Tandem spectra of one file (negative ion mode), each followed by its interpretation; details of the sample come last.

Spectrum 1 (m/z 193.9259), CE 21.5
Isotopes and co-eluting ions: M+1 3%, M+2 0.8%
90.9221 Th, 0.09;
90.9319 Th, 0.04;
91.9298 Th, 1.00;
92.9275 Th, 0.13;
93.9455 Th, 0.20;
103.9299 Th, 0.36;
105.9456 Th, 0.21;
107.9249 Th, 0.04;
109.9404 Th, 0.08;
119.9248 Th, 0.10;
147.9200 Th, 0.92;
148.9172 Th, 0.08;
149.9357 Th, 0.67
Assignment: Likely inorganic or metal-containing ion. It comes off at 3.8 min.

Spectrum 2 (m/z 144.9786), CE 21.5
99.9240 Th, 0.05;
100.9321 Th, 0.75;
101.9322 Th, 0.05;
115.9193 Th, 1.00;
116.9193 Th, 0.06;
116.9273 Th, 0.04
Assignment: Likely inorganic or metal-containing ion. The spectrum may be mixed. It comes off at 3.8 min.

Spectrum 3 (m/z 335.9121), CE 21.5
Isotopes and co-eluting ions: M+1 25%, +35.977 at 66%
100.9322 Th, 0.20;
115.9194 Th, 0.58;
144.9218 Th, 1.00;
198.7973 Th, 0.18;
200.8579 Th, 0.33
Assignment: Likely inorganic or metal-containing ion. It comes off at 3.7 min.

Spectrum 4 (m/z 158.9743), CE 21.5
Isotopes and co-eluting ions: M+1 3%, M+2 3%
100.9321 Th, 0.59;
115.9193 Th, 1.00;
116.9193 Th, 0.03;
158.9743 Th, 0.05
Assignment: Likely inorganic or metal-containing ion. It comes off at 3.7 min.

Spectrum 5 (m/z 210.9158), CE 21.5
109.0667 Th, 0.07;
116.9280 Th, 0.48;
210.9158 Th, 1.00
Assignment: Likely inorganic or metal-containing ion. This scan alone may not settle the call. It comes off at 3.7 min.

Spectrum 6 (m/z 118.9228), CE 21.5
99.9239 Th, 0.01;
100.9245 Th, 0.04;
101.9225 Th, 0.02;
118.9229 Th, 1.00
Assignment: Likely inorganic or metal-containing ion. It comes off at 3.7 min.

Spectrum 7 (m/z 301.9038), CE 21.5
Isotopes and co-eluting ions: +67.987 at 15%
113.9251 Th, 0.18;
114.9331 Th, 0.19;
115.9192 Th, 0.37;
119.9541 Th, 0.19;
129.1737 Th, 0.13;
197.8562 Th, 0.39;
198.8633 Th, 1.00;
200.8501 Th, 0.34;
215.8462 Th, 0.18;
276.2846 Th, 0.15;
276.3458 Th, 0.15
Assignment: Likely inorganic or metal-containing ion. It comes off at 3.8 min.

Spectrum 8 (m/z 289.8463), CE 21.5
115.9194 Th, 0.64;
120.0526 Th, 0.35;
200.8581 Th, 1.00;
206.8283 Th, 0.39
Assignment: Likely inorganic or metal-containing ion. It comes off at 3.8 min.

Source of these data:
Sample origin: Solanum lycopersicum
Mass spectrometer: Thermo Q Exactive Plus Orbitrap
Material: roots
Strain: Moneymaker
Method: C30 reversed phase, negative mode
Treatment: hypoxia (48 h waterlogging)
Extract: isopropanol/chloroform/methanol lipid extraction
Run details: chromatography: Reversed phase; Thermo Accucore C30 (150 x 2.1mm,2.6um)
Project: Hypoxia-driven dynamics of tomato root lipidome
